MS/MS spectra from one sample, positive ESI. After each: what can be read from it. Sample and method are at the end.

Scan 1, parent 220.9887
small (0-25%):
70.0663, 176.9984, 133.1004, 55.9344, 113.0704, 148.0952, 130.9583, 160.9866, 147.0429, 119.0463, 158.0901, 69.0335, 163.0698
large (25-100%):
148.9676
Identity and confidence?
Mass differences fit CO2 to 176.9984. Formula: undetermined. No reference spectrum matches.

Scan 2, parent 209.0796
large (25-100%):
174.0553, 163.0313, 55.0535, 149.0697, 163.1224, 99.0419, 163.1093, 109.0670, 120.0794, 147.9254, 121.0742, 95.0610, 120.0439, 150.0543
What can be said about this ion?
Fragments with one fitting formula: 55.0535 C4H7+. Formula: undetermined. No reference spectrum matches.

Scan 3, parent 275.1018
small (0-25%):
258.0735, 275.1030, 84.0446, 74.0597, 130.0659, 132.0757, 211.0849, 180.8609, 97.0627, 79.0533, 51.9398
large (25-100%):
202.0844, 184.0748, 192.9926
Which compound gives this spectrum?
Fragments with one fitting formula: 84.0446 C4H6NO+, 79.0533 C6H7+, 74.0597 C3H8NO+. Often a marker: 84.0446 (glutamate or glutamine fragment); isomers are possible. Formula: undetermined. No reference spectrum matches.

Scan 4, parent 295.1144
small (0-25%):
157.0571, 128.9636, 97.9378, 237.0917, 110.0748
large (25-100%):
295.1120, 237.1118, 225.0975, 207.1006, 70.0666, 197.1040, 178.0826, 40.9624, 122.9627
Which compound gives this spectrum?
Formula: undetermined. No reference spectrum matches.

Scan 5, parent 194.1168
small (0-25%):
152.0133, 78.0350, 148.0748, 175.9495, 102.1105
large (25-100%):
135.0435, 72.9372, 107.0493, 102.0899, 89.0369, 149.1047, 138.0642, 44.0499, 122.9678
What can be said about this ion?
Ion C11H16NO2+, likely [M+H]+ of C11H15NO2; structure open. Much of the strong signal is not assigned to this ion.

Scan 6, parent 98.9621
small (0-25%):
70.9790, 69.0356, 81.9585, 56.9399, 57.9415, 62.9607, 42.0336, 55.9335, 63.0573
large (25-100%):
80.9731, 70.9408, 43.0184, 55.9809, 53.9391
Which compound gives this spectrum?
Likely inorganic or metal-containing ion.

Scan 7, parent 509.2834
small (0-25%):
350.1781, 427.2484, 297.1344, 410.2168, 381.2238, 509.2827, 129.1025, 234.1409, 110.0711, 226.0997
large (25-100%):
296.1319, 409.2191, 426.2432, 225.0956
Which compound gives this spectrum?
Fragments with one fitting formula: 129.1025 C6H13N2O+, 110.0711 C5H8N3+. Formula: undetermined. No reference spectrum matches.

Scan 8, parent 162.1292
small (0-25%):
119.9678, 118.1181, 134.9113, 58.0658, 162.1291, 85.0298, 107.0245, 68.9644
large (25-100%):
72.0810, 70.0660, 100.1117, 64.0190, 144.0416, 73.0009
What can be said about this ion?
Fragments with one fitting formula: 100.1117 C6H14N+, 58.0658 C3H8N+. Formula: undetermined. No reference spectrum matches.

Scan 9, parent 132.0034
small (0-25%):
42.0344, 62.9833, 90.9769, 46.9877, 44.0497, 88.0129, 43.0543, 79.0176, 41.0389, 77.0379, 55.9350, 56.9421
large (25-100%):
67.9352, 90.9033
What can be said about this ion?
Likely inorganic or metal-containing ion.

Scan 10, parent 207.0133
small (0-25%):
118.9562, 189.0022 [C6H5O7+ (loss of H2O)], 93.0348, 67.0540, 137.0589, 119.0825, 140.0000, 174.9441, 142.9975 [C5H3O5+ (loss of CH2O2 + H2O)], 191.9855, 160.9982, 179.0705
large (25-100%):
145.0126 [C5H5O5+ (loss of CH2O3)], 121.0294
Best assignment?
Best ion formula, uncertain: C6H7O8+.

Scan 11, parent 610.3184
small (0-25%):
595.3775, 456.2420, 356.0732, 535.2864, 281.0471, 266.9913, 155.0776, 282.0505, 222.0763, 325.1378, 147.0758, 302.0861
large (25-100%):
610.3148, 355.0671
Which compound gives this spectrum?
Mass differences fit C2H5NO2 to 535.2864. Fragments with one fitting formula: 147.0758 C5H11N2O3+. Formula: undetermined. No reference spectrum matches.

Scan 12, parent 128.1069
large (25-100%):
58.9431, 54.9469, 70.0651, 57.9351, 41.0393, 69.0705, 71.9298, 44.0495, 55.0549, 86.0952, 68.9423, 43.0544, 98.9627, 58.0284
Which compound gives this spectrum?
Best ion formula, uncertain: C7H14NO+. Much of the strong signal is not assigned to this ion.

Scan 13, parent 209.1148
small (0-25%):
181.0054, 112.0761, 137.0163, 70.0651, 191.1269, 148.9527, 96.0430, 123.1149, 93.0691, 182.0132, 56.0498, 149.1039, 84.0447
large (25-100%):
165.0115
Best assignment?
Mass differences fit C3H2O3 to 123.1149. Fragments with one fitting formula: 93.0691 C7H9+, 70.0651 C4H8N+, 56.0498 C3H6N+. Formula: undetermined. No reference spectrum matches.

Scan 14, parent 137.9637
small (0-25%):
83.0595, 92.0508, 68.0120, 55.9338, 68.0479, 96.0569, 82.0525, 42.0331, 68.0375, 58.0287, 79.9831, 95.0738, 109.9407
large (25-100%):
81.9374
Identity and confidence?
Formula: undetermined. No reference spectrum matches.

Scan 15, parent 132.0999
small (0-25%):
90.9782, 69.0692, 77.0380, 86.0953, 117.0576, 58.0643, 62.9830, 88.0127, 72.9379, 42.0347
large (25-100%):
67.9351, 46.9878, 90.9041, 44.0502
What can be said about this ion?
Mass differences fit CH2O2 to 86.0953. Fragments with one fitting formula: 69.0692 C5H9+, 58.0643 C3H8N+. Formula: undetermined. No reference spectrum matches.

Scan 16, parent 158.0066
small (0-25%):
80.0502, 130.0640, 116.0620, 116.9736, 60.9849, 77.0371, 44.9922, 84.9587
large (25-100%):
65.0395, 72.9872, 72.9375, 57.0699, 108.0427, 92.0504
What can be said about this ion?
Formula: undetermined. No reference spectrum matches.

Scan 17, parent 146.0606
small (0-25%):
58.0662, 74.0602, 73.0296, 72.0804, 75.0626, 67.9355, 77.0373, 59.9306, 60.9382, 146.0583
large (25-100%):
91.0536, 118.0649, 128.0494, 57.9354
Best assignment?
Mass differences fit H2O to 128.0494, CO to 118.0649. Fragments with one fitting formula: 128.0494 C9H6N+, 118.0649 C8H8N+, 91.0536 C7H7+, 72.0804 C4H10N+. Often a marker: 91.0536 (benzyl or tropylium); isomers are possible. Formula: undetermined. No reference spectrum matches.

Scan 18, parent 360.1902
small (0-25%):
183.1107, 204.0113, 230.0764, 109.0659, 70.0283 [C3H4NO+], 228.1355, 70.0663, 100.1124 [C6H14N+], 277.0912, 326.1267, 116.0704 [C5H10NO2+], 247.1032, 195.0467
large (25-100%):
86.0961 [C5H12N+]
Annotation?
Best ion formula, uncertain: C19H26N3O4+.

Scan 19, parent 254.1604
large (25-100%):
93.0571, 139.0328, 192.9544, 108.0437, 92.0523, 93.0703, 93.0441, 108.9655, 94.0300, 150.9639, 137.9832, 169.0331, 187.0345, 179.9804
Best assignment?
Fragments with one fitting formula: 93.0441 C5H5N2+. Formula: undetermined. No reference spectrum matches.

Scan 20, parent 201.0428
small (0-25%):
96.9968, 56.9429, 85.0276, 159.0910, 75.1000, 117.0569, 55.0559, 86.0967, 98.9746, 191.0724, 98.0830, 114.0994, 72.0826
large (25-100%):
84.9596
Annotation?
Fragments with one fitting formula: 85.0276 C4H5O2+. Formula: undetermined. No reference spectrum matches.

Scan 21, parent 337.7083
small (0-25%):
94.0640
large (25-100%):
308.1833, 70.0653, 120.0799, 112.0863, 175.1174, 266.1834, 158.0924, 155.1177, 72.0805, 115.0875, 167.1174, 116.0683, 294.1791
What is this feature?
Fragments with one fitting formula: 120.0799 C8H10N+, 112.0863 C5H10N3+, 72.0805 C4H10N+, 70.0653 C4H8N+. Often a marker: 120.0799 (phenylalanine immonium), 70.0653 (proline immonium); isomers are possible. Formula: undetermined. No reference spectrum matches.

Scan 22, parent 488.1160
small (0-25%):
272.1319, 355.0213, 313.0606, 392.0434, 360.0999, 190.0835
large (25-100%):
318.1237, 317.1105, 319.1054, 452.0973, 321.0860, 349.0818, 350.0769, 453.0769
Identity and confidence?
Mass differences fit 2 H2O to 452.0973. Formula: undetermined. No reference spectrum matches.

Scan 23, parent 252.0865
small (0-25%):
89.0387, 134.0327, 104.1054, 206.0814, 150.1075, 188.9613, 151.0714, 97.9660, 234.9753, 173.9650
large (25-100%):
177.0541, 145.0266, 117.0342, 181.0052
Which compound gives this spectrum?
Ion C12H14NO5+, likely [M+H]+ of C12H13NO5; structure open. Much of the strong signal is not assigned to this ion.

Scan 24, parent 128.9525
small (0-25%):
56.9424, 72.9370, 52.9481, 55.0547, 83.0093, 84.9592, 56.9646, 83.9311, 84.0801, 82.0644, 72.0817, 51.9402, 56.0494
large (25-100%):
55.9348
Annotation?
Formula: undetermined. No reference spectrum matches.

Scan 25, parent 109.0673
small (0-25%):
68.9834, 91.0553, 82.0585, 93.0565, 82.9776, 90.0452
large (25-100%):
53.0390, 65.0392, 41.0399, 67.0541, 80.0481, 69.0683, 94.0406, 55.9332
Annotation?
Fragments with one fitting formula: 65.0392 C5H5+. Formula: undetermined. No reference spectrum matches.

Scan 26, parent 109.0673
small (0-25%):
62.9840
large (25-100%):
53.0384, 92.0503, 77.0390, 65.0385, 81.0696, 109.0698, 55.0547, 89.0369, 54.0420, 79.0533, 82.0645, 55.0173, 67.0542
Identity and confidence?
Formula: undetermined. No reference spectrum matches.

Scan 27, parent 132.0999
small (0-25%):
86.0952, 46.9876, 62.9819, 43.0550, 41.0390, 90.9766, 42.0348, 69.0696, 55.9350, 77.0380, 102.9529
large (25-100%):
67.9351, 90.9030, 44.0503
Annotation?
Mass differences fit CH2O2 to 86.0952. Fragments with one fitting formula: 69.0696 C5H9+. Formula: undetermined. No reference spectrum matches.

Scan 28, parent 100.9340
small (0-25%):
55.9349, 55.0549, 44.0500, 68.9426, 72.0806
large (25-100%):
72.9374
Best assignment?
Formula: undetermined. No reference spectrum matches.

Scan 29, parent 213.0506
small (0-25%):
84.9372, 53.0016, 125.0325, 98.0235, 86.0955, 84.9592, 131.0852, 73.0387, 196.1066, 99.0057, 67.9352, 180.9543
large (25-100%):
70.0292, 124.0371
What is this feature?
Fragments with one fitting formula: 98.0235 C4H4NO2+, 73.0387 C2H5N2O+, 70.0292 C3H4NO+. Ranked ion formulas (unconfirmed): C8H9N2O5+, score 0.47. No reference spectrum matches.

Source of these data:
Organism: Homo sapiens
MS platform: 6545 Q-TOF LC/MS
Data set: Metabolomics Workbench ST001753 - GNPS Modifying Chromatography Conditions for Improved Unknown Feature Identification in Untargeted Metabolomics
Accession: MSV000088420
